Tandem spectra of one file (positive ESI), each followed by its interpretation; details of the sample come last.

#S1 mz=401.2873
401.2867;1000 [C18H37N6O4+ (precursor)], 86.0970;471 [C5H12N+], 185.1649;278 [C10H21N2O+], 84.0814;259 [C5H10N+], 129.1024;239 [C6H13N2O+], 172.1080;223 [C7H14N3O2+], 130.0863;222 [C6H12NO2+], 231.1340;140 [C10H19N2O4+ loss of C8H18N4], 116.0709;94 [C5H10NO2+], 84.0450;89 [C4H6NO+], 213.1596;77 [C11H21N2O2+ loss of C7H16N4O2], 187.1077;72 [C8H15N2O3+], 217.1184;65 [C9H17N2O4+ loss of C9H20N4], 142.0974;59 [C6H12N3O+]
Annotation: Ion C18H37N6O4+, likely [M+H]+ of C18H36N6O4; structure open. Likely class: Polypeptides. Elutes at 2.1 min.

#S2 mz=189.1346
130.0864;1000 [C6H12NO2+ loss of CH5N3], 189.1348;830 [C7H17N4O2+ (precursor)], 120.0810;375, 172.1080;319 [C7H14N3O2+ loss of NH3], 147.0635;246, 84.0814;111 [C5H10N+ loss of C2H7N3O2], 86.0970;110 [C5H12N+ loss of C2H5N3O2], 112.0873;102 [C5H10N3+ loss of C2H7NO2], 115.0392;100, 111.0443;85, 129.0549;83, 146.0600;54, 119.0687;52, 129.1023;50 [C6H13N2O+ loss of CH4N2O]
Annotation: Ion formula probably C7H17N4O2+. This spectrum alone may not be enough to confirm it. Elutes at 2.1 min.
Chance of each structure for C7H16N4O2 [M+H]+: Arginine methyl ester, COC(=O)C(N)CCCN=C(N)N 0.21; none of these 0.79

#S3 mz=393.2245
393.2237;1000 [C18H29N6O4+ (precursor)], 259.1553;396 [C14H19N4O+ loss of C4H10N2O3], 120.0810;364, 112.0872;242 [C5H10N3+], 129.1024;204 [C6H13N2O+], 376.1978;195 [C18H26N5O4+ loss of NH3], 84.0814;186 [C5H10N+], 157.1085;148 [C6H13N4O+], 147.0764;145 [C5H11N2O3+], 140.0818;110 [C6H10N3O+], 217.1336;107 [C13H17N2O+ loss of C5H12N4O3], 86.0970;102 [C5H12N+], 244.1446;98 [C14H18N3O+ loss of C4H11N3O3], 130.0500;95 [C5H8NO3+]
Annotation: [M+H]+ of C18H28N6O4; a weak lead is CC(NC(=O)C(Cc1ccccc1)NC(=O)C(N)CCCN=C(N)N)C(=O)O or something close to it. Elutes at 2.1 min.
Chance of each structure for C18H28N6O4 [M+H]+: CC(NC(=O)C(Cc1ccccc1)NC(=O)C(N)CCCN=C(N)N)C(=O)O 0.13; none of these 0.87

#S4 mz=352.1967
160.0968;1000 [C7H14NO3+ loss of C8H16O5], 120.0809;235, 86.0970;197 [C5H12N+], 352.1962;183 [C15H30NO8+ (precursor)], 84.0814;172 [C5H10N+], 136.0757;166 [C8H10NO+], 320.1702;139 [C14H26NO7+ loss of CH4O], 129.1023;117, 88.0762;107 [C4H10NO+], 142.0863;86 [C7H12NO2+], 170.0600;81 [C11H8NO+ loss of C4H22O7], 144.0656;71 [C6H10NO3+], 159.0916;68, 84.0450;67 [C4H6NO+]
Annotation: Ion formula probably C15H30NO8+. Elutes at 2.2 min.

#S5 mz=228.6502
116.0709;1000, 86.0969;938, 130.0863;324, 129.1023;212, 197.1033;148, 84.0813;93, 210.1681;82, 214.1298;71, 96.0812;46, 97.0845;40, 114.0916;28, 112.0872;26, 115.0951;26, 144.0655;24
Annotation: Unassigned. Elutes at 2.2 min.

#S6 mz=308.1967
84.0813;1000 [C5H10N+], 129.1023;345 [C6H13N2O+ loss of C10H13NO2], 308.1963;127 [C16H26N3O3+ (precursor)], 120.0809;125, 291.1699;75, 180.1018;56 [C10H14NO2+ loss of C6H12N2O], 86.0969;44 [C5H12N+], 101.1077;43 [C5H13N2+], 161.0920;21
Annotation: [M+H]+ of C16H25N3O3; a weak lead is COC(=O)C(Cc1ccccc1)NC(=O)C(N)CCCCN or something close to it. Likely class: Carboxylic acids and derivatives. Elutes at 2.2 min.
Chance of each structure for C16H25N3O3 [M+H]+: COC(=O)C(Cc1ccccc1)NC(=O)C(N)CCCCN 0.68; 2-[[(2R)-2,6-diaminohexanoyl]amino]-4-phenylbutanoic acid, NCCCCC(N)C(=O)NC(CCc1ccccc1)C(=O)O 0.04; none of these 0.28

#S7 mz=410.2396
124.0870;1000 [C6H10N3+], 237.1708;709, 265.1657;687 [C13H21N4O2+ loss of C6H11NO3], 192.1494;281 [C11H18N3+], 152.0818;141 [C7H10N3O+], 86.0969;103 [C5H12N+], 410.2416;101 [C19H32N5O5+ (precursor)], 84.0813;99 [C5H10N+], 129.1023;96 [C6H13N2O+], 136.0758;71 [C8H10NO+], 220.1443;60 [C12H18N3O+ loss of C7H14N2O4], 184.1080;48 [C8H14N3O2+], 84.0449;37, 109.0763;34
Annotation: Ion C19H32N5O5+, likely [M+H]+ of C19H31N5O5; structure open. Elutes at 2.3 min.
Chance of each structure for C19H31N5O5 [M+H]+: CCC(C)C(NC(=O)C(Cc1cn(C)cn1)NC(=O)C(NC=O)C(C)C)C(=O)O (in silico) 0.11; CC(C)CC(NC(=O)C(NC=O)C(C)C)C(=O)NC(Cc1cn(C)cn1)C(=O)O (in silico) 0.08; none of these 0.81

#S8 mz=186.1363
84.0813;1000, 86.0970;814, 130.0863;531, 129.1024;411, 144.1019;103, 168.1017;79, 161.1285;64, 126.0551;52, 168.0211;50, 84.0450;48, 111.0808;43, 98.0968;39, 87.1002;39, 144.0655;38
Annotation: Low-mass fragments fit 144.1019 C7H14NO2+, 130.0863 C6H12NO2+, 129.1024 C6H13N2O+. Elutes at 2.3 min.

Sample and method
Species named by the depositors: Lingulodinium
Instrument: Q Exactive
Study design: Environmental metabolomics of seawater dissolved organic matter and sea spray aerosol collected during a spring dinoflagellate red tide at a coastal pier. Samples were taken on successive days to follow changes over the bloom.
Method: positive mode
Setting: coastal pier, red tide bloom
Material: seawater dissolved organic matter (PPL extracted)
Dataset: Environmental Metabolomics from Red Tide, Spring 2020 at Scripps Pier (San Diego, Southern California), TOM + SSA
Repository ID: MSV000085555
